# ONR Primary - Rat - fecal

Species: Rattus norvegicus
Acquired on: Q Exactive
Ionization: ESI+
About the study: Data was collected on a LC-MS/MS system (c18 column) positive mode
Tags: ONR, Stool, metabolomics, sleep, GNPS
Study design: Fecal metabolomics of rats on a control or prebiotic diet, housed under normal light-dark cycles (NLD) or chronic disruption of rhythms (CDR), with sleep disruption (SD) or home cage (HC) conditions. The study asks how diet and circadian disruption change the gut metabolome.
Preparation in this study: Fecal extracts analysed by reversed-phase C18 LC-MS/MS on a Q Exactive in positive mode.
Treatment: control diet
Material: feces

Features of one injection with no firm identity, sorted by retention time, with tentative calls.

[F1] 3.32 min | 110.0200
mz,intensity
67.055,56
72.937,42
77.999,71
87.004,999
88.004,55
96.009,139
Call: Probably not a sample metabolite as such: magnesium adduct ion, MgC2H4N3O+. This scan alone may not settle the call. Estimated probability 0.90.

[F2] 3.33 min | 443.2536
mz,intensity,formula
59.896,42,
72.081,52,C4H10N+
84.081,61,C5H10N+
105.070,62,C8H9+
107.049,192,C7H7O+
130.123,479,C7H16NO+
164.172,54,
206.117,999,C12H16NO2+
207.121,57,
277.191,102,C16H25N2O2+
278.172,143,
295.202,282,C16H27N2O3+
335.669,49,
443.255,88,C25H35N2O5+ (precursor)
Call: C25H35N2O5+; most likely C25H34N2O5 as [M+H]+. No structure assigned. Estimated probability 0.80.
Possible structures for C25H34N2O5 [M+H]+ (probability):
O=C(CCc1ccc(O)cc1)NCCCN(CCCCO)C(=O)CCc1ccc(O)cc1 (in silico) (18%)
not listed (82%)

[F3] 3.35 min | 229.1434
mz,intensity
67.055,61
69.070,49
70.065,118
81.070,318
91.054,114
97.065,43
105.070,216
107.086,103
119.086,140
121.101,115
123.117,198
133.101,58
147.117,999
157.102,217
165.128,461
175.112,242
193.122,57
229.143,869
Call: Mass differences fit 3 H2O to 175.112, CH2O2 + H2O to 165.128. Fragments with one fitting formula: 165.128 C11H17O+, 123.117 C9H15+, 121.101 C9H13+, 107.086 C8H11+, 81.070 C6H9+, 70.065 C4H8N+, 67.055 C5H7+. No confident formula. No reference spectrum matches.

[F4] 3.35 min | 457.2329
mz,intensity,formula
86.097,105,C5H12N+
107.049,263,C7H7O+
125.107,196,C7H13N2+
126.091,589,C7H12NO+
130.087,113,C6H12NO2+
143.118,213,C7H15N2O+
144.102,607,C7H14NO2+
206.118,999,C12H16NO2+
291.170,299,C16H23N2O3+
292.155,173,C16H22NO4+
309.181,464,C16H25N2O4+
Call: Best ion formula, uncertain: C25H33N2O6+. Estimated probability 0.50.
Possible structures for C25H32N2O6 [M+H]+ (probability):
O=C(O)CCCN(CCCNC(=O)CCc1ccc(O)cc1)C(=O)CCc1ccc(O)cc1 (in silico) (12%)
not listed (88%)

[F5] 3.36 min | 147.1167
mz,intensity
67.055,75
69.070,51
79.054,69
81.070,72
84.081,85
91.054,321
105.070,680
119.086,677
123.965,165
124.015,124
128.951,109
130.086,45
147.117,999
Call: Mass differences fit C2H4 to 119.086, C3H6 to 105.070, C4H8 to 91.054, C5H8 to 79.054. Fragments with one fitting formula: 119.086 C9H11+, 105.070 C8H9+, 91.054 C7H7+, 81.070 C6H9+, 79.054 C6H7+, 69.070 C5H9+, 67.055 C5H7+. Often a marker: 91.054 (benzyl or tropylium); isomers are possible. No confident formula. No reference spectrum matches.

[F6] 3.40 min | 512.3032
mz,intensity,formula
55.055,49,C4H7+
75.987,41,
76.012,45,
95.085,66,C7H11+
124.043,999,C3H10NO2S+
136.881,49,
206.085,570,C8H16NO3S+
209.133,87,C16H17+
211.148,51,C16H19+
261.165,58,C20H21+
279.172,52,
317.226,92,C24H29+
335.237,916,C24H31O+
336.240,57,
458.273,178,C27H40NO3S+ (3 H2O lost)
499.973,56,
Call: C27H46NO6S+; most likely C27H45NO6S as [M+H]+. No structure assigned. Class: Steroids and steroid derivatives. Estimated probability 0.86.
Possible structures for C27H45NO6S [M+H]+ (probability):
CC(CCC(=O)NCCS(C)(=O)=O)C1CCC2C3C(=O)CC4CC(O)CCC4(C)C3CC(O)C12C (in silico) (18%)
not listed (82%)

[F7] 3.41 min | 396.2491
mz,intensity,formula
61.034,58,
67.971,60,
95.086,66,C7H11+
110.071,433,C5H8N3+
156.076,104,C6H10N3O2+
216.224,54,
238.928,58,
350.244,242,C19H32N3O3+ (CH2O2 lost)
377.280,81,
396.248,999,C20H34N3O5+ (precursor)
Call: C20H34N3O5+; most likely C20H33N3O5 as [M+H]+. No structure assigned. This scan alone may not settle the call. Estimated probability 0.86.
Possible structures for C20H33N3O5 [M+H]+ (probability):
O=C(O)CCCCCCCCCCCCC(=O)NC(Cc1cnc[nH]1)C(=O)O (in silico) (12%)
CCCCCCCCCCOC(=O)CCC(=O)NC(Cc1cnc[nH]1)C(=O)O (in silico) (3%)
not listed (85%)

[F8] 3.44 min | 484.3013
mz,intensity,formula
110.071,527,C5H8N3+
156.077,278,C6H10N3O2+
184.780,63,
340.259,63,C18H34N3O3+
405.750,64,
438.294,194,C23H40N3O5+ (CH2O2 lost)
460.210,60,
484.303,999,C24H42N3O7+ (precursor)
Call: C24H42N3O7+; most likely C24H41N3O7 as [M+H]+. No structure assigned. Estimated probability 0.81.
Possible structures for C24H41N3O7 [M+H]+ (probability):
CC(CCCCCCCCCC(=O)NC(Cc1cnc[nH]1)C(=O)O)OC1OC(C)C(O)CC1O (in silico) (11%)
not listed (89%)

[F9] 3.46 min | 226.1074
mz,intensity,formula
52.966,49,
55.055,135,C4H7+
84.960,111,
90.977,145,
101.060,386,C5H9O2+
126.055,590,C6H8NO2+
143.998,85,
162.007,108,
166.086,316,C9H12NO2+ (C2H4O2 lost)
226.107,999,C11H16NO4+ (precursor)
Call: Best ion formula, uncertain: C11H16NO4+. Estimated probability 0.63.
Possible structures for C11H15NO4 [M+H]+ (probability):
5-(3-hydroxy-2-methyl-4-oxo-1-pyridinyl)pentanoic acid, Cc1c(O)c(=O)ccn1CCCCC(=O)O (35%)
not listed (65%)

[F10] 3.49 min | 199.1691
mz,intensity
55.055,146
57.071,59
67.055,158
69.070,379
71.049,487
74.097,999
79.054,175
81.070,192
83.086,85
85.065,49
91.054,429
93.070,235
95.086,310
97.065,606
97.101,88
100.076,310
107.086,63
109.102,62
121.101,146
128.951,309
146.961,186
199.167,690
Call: Fragments with one fitting formula: 109.102 C8H13+, 97.101 C7H13+, 97.065 C6H9O+, 95.086 C7H11+, 83.086 C6H11+, 81.070 C6H9+, 71.049 C4H7O+, 69.070 C5H9+, 67.055 C5H7+, 57.071 C4H9+, 55.055 C4H7+. No confident formula. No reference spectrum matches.

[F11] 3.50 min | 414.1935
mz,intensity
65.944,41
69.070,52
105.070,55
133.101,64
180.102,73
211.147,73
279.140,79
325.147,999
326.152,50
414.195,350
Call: Fragments with one fitting formula: 133.101 C10H13+, 105.070 C8H9+, 69.070 C5H9+. No confident formula. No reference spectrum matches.

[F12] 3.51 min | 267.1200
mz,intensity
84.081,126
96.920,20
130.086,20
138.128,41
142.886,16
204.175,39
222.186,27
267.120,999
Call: Fragments with one fitting formula: 130.086 C6H12NO2+, 84.081 C5H10N+. Often a marker: 84.081 (lysine or pipecolate immonium); isomers are possible. No confident formula. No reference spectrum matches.

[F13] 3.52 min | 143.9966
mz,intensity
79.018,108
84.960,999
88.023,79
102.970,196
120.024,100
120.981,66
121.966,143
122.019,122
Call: Likely inorganic or metal-containing ion. Estimated probability 0.80.

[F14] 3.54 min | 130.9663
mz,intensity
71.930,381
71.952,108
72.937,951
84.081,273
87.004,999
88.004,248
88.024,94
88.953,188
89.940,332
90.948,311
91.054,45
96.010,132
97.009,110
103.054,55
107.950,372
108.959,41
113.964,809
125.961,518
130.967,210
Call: Probably not a sample metabolite as such: iron adduct ion, FeC2H5NO2+. Estimated probability 0.97.

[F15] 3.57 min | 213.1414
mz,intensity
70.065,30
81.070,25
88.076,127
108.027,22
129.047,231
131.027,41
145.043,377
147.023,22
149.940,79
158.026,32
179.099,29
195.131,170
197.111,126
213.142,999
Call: Mass differences fit H2O to 195.131. Fragments with one fitting formula: 81.070 C6H9+, 70.065 C4H8N+. No confident formula. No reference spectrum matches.

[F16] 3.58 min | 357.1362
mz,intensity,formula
90.977,48,
133.101,40,C10H13+
147.117,61,C11H15+
153.091,49,C9H13O2+
169.101,59,C13H13+
171.116,245,C13H15+
173.096,143,C12H13O+
211.148,208,C16H19+
229.159,992,C16H21O+
230.163,122,
275.164,999,C17H23O3+ (H2O3S lost)
Call: Best ion formula, uncertain: C17H25O6S+. This scan alone may not settle the call. Estimated probability 0.68.

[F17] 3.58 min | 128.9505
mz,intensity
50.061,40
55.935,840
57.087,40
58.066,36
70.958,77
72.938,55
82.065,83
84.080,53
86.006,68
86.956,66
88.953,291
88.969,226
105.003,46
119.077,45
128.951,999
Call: Likely inorganic or metal-containing ion. Estimated probability 0.80.

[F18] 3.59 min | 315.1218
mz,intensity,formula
107.049,152,C7H7O+
123.044,139,C7H7O2+
133.065,999,C9H9O+
134.068,52,
145.065,61,C10H9O+
149.060,94,C9H9O2+
165.055,96,C9H9O3+
279.101,120,C18H15O3+ (2 H2O lost)
297.112,146,C18H17O4+ (H2O lost)
315.121,43,C18H19O5+ (precursor)
Call: Tentatively 6-Hydroxyenterolactone, O=C1OCC(Cc2cccc(O)c2)C1Cc1cc(O)ccc1O or a related isomer (C18H18O5, [M+H]+). Class: Furanoid lignans. Estimated probability 0.52.
Possible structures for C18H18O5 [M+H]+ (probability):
5-Hydroxyenterolactone, O=C1OCC(Cc2cccc(O)c2)C1Cc1cc(O)cc(O)c1 (26%)
4'-Hydroxyenterolactone, O=C1OCC(Cc2ccc(O)c(O)c2)C1Cc1cccc(O)c1 (10%)
4-Hydroxyenterolactone, O=C1OCC(Cc2cccc(O)c2)C1Cc1ccc(O)c(O)c1 (8%)
6'-Hydroxyenterolactone, O=C1OCC(Cc2cc(O)ccc2O)C1Cc1cccc(O)c1 (4%)
6-Hydroxyenterolactone, O=C1OCC(Cc2cccc(O)c2)C1Cc1cc(O)ccc1O (4%)
not listed (48%)

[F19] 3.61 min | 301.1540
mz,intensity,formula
124.076,125,C7H10NO+
148.076,999,C9H10NO+
149.081,47,
255.113,282,C15H15N2O2+ (C2H6O lost)
273.159,62,C16H21N2O2+ (CO lost)
Call: Ion formula C17H21N2O3+; adduct and structure open. This scan alone may not settle the call. Estimated probability 0.93.
